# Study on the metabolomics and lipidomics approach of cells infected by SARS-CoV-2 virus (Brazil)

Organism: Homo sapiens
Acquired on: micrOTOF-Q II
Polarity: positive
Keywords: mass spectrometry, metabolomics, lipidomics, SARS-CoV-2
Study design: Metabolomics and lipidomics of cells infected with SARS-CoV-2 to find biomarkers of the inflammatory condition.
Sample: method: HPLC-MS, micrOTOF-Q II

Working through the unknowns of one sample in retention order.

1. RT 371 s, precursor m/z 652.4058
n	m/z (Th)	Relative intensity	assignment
1	133.0847	9	C6H13O3+ (piece *CCOCCOCCO)
2	309.1901	6	C14H29O7+ (piece *CCOCCOCCOCCOCCOCCOCCO)
3	353.2157	6	C16H33O8+ (piece *CCOCCOCCOCCOCCOCCOCCOCCO)
4	397.2402	5
5	441.2725	5
6	591.3561	5	C26H55O14+ (piece *OCCOCCOCCOCCOCCOCCOCCOCCOCCOCCOCCOCCOCCO)
7	635.3840	100	C28H59O15+
8	636.3861	35
9	637.3858	8
10	652.4103	100	precursor
What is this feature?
[M+NH4]+ of C28H58O15, probably HO-PEG14-OH, OCCOCCOCCOCCOCCOCCOCCOCCOCCOCCOCCOCCOCCOCCO. Likely class: Organooxygen compounds. (p = 0.78).
Structure candidates for C28H58O15 [M+NH4]+, most likely first: HO-PEG14-OH, OCCOCCOCCOCCOCCOCCOCCOCCOCCOCCOCCOCCOCCOCCO 0.78; other 0.22

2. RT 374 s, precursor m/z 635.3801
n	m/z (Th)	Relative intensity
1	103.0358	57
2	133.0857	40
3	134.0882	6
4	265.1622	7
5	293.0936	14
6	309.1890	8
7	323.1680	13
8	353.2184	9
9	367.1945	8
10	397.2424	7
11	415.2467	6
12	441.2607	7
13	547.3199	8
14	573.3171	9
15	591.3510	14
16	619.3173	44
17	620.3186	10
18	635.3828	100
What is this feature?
Best ion formula, uncertain: C28H59O15+. A better scan would help confirm this.

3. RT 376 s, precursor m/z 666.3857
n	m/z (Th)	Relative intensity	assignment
1	103.0365	28
2	133.0841	3	C6H13O3+
3	309.1847	4	C21H25O2+
4	323.1663	5	C14H27O8+
5	353.2149	3	C16H33O8+
6	397.2406	3	C18H37O9+
7	411.2146	3
8	605.3382	2	C26H53O15+
9	649.3642	59	C28H57O16+
10	650.3682	20
11	651.3626	6
12	666.3887	100	precursor
Identity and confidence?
Best ion formula, uncertain: C28H60NO16+. (p = 0.53)

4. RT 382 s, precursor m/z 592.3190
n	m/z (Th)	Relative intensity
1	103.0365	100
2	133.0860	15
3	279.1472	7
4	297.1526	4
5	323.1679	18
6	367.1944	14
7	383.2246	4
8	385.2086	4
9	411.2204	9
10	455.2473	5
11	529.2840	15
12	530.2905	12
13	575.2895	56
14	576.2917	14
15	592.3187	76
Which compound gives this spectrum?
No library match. Candidate ion formulas, none certain: C30H46N3O9+ (score 0.33, explains 92%).

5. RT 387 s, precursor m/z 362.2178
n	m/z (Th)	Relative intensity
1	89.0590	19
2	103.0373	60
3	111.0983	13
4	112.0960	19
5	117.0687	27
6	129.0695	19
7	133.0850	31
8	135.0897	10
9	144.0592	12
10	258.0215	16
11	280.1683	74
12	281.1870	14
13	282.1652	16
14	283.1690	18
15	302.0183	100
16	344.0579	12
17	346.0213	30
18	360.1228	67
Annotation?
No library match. No confident formula. By mass alone: 129.0695 C10H9+, 103.0373 C4H7O3+, 89.0590 C4H9O2+. Commonly read as 89.0590 (polyethylene glycol unit), though other structures fit.

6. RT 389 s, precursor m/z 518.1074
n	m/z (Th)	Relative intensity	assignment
1	262.0912	3	C10H16NO7+
2	289.1009	4
3	296.0495	5
4	297.0578	12	C17H11ClFN2+
5	298.0561	5	C12H13ClN3O4+
6	299.0587	3
7	304.0631	3
8	324.0690	62	C18H12ClFN3+
9	325.0710	11
10	326.0674	17
11	327.0682	3
12	342.0800	23	C18H14ClFN3O+
13	343.0849	4
14	344.0779	6
15	503.3037	4
16	518.1118	100	precursor
What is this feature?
[M+H]+ of C24H21ClFN3O7; a weak lead is 1-hydroxymidazolam beta-glucuronide, O=C(O)C1OC(OCc2ncc3n2-c2ccc(Cl)cc2C(c2ccccc2F)=NC3)C(O)C(O)C1O or something close to it. (p = 0.65).
Structure candidates for C24H21ClFN3O7 [M+H]+, most likely first: 1-hydroxymidazolam beta-glucuronide, O=C(O)C1OC(OCc2ncc3n2-c2ccc(Cl)cc2C(c2ccccc2F)=NC3)C(O)C(O)C1O 0.65; 4-hydroxymidazolam beta-glucuronide, Cc1ncc2n1-c1ccc(Cl)cc1C(c1ccccc1F)=NC2OC1OC(C(=O)O)C(O)C(O)C1O 0.05; other 0.30

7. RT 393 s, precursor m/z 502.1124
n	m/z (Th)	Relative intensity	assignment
1	103.0365	5
2	285.0577	4	C16H11ClFN2+
3	290.1076	4
4	291.1148	33
5	292.1164	6
6	326.0854	100
7	327.0865	17
8	328.0841	29
9	329.0840	4
10	502.1165	61	precursor
Which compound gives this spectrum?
Tentatively Cc1n2c(c[n+]1C1OC(C(=O)[O-])C(O)C(O)C1O)CN=C(c1ccccc1F)c1cc(Cl)ccc1-2 (C24H21ClFN3O6, [M+H]+). Likely class: Benzodiazepines. (p = 0.68).
Structure candidates for C24H21ClFN3O6 [M+H]+, most likely first: Cc1n2c(c[n+]1C1OC(C(=O)[O-])C(O)C(O)C1O)CN=C(c1ccccc1F)c1cc(Cl)ccc1-2 0.68; other 0.32

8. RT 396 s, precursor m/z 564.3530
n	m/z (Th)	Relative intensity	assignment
1	133.0868	12
2	293.0930	7
3	309.1902	14	C14H29O7+ (piece *CCOCCOCCOCCOCCOCCOCCO)
4	353.2173	8
5	371.2203	7
6	415.2535	5	C18H39O10+ (piece *OCCOCCOCCOCCOCCOCCOCCOCCOCCO)
7	459.2924	7
8	503.2973	10
9	547.3331	100	C24H51O13+
10	548.3359	34
11	564.3559	47	precursor
Which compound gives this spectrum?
[M+NH4]+ of C24H50O13, probably dodecaethylene glycol, OCCOCCOCCOCCOCCOCCOCCOCCOCCOCCOCCOCCO. A better scan would help confirm this. (p = 0.75).
Structure candidates for C24H50O13 [M+NH4]+, most likely first: dodecaethylene glycol, OCCOCCOCCOCCOCCOCCOCCOCCOCCOCCOCCOCCO 0.75; other 0.25

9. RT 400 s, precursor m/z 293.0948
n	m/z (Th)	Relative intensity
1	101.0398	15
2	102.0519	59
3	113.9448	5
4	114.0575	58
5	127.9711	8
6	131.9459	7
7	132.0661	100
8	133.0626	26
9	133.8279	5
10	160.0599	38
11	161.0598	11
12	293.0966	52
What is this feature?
Composition C10H17N2O8+; not identified further. A better scan would help confirm this.

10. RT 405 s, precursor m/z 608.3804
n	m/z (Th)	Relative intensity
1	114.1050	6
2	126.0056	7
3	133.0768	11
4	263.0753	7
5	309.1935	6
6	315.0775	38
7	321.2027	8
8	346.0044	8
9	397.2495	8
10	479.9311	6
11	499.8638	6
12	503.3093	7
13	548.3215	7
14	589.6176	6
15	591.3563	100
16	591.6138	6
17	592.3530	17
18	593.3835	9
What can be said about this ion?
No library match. No confident formula. Precursor loses NH3 to 591.3563.

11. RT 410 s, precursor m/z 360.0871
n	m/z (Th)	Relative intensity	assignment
1	117.0563	2
2	258.0400	1
3	260.0587	2	C6H14NO10+
4	273.0569	19	C9H14NaO8+
5	274.0615	6
6	275.0576	5
7	287.0773	3
8	297.0561	3	C11H14NaO8+
9	299.0659	2
10	300.0657	1	C10H15NNaO8+
11	302.0414	2
12	331.0691	4
13	332.0917	2	C11H19NNaO9+
14	342.0767	2	C12H17NNaO9+
15	343.0731	1
16	346.0045	2
17	358.0951	2
18	360.0895	100	precursor
Best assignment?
Best ion formula, uncertain: C12H19NNaO10+. (p = 0.57)

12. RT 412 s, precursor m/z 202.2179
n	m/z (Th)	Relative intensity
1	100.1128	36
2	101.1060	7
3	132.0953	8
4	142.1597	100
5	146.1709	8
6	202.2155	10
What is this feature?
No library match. No confident formula. By mass alone: 100.1128 C6H14N+.

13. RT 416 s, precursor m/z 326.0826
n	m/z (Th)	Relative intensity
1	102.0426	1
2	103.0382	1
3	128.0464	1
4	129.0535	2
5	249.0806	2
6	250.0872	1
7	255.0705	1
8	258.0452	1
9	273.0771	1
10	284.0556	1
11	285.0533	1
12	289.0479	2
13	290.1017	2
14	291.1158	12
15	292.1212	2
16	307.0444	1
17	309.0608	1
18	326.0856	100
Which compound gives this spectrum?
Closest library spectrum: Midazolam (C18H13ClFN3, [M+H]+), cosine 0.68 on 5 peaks; too weak to name it. No confident formula. By mass alone: 103.0382 C4H7O3+.

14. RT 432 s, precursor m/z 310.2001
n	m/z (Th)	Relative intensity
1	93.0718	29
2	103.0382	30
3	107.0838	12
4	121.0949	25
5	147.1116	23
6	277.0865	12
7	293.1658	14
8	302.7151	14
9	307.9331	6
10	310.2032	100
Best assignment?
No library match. No confident formula. By mass alone: 147.1116 C6H15N2O2+, 103.0382 C4H7O3+.

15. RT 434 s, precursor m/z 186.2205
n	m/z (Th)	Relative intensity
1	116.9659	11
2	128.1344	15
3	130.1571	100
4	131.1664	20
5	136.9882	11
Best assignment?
Composition C12H28N+; not identified further. A better scan would help confirm this. Some main peaks are unassigned, so the spectrum may be mixed.

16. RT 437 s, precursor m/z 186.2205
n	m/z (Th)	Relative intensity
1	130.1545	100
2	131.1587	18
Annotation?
Composition C12H28N+; not identified further. Some main peaks are unassigned, so the spectrum may be mixed.

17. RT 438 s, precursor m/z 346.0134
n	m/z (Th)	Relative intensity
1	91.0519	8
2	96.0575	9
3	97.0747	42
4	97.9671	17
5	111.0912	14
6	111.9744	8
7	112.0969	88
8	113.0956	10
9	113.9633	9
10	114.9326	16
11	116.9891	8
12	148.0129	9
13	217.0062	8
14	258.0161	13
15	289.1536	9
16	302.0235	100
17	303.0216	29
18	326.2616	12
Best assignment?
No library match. No confident formula. Precursor loses CO2 to 302.0235. By mass alone: 111.0912 C6H11N2+.

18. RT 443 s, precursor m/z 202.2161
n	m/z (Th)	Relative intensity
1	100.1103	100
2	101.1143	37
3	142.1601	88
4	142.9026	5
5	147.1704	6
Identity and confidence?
Best ion formula, uncertain: C12H28NO+. A better scan would help confirm this. Some main peaks are unassigned, so the spectrum may be mixed.

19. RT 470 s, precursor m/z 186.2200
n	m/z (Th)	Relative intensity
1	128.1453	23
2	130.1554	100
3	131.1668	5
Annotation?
Best ion formula, uncertain: C12H28N+. A better scan would help confirm this. Some main peaks are unassigned, so the spectrum may be mixed.

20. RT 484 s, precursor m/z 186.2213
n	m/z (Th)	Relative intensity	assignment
1	97.0634	10
2	128.1393	49
3	130.1586	100	C8H20N+
4	131.1605	13
Which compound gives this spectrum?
Composition C12H28N+; not identified further. A better scan would help confirm this. (p = 0.92)

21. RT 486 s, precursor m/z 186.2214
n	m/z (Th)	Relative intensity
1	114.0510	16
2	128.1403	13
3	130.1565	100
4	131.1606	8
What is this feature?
Best ion formula, uncertain: C12H28N+. A better scan would help confirm this. Some main peaks are unassigned, so the spectrum may be mixed.

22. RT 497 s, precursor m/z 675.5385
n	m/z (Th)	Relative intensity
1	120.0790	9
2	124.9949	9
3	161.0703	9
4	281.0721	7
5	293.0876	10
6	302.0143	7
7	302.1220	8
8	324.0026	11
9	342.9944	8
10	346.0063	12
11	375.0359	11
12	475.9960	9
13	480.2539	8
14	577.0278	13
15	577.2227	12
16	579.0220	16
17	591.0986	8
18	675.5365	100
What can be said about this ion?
Best ion formula, uncertain: C37H76N2O6P+. A better scan would help confirm this.

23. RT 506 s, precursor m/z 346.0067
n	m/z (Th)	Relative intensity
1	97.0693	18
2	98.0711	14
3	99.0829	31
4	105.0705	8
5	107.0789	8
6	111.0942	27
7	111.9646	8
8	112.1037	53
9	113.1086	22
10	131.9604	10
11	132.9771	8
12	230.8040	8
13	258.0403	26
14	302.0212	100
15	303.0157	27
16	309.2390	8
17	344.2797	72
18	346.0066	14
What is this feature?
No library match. No confident formula. By mass alone: 105.0705 C8H9+.

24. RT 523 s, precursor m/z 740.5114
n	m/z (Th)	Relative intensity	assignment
1	91.0598	9
2	285.0176	9
3	304.9864	10
4	315.0860	8
5	346.0161	17
6	385.1133	9
7	399.2226	10
8	468.0923	8
9	494.5114	12
10	521.2869	8
11	540.3428	8	C29H51NO6P+
12	583.9590	10
13	599.4982	100	C39H67O4+
14	600.4919	60
15	601.5139	42	C39H69O4+
16	602.5264	13
17	608.9636	17
18	611.9771	8
Identity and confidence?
Best ion formula, uncertain: C41H75NO8P+. A better scan would help confirm this. (p = 0.82)

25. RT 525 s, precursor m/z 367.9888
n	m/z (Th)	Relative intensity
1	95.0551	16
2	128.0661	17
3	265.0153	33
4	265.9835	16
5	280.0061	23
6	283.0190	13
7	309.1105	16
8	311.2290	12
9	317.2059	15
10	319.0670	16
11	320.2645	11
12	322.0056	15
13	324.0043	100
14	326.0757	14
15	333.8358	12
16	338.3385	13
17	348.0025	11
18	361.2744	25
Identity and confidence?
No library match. No confident formula.
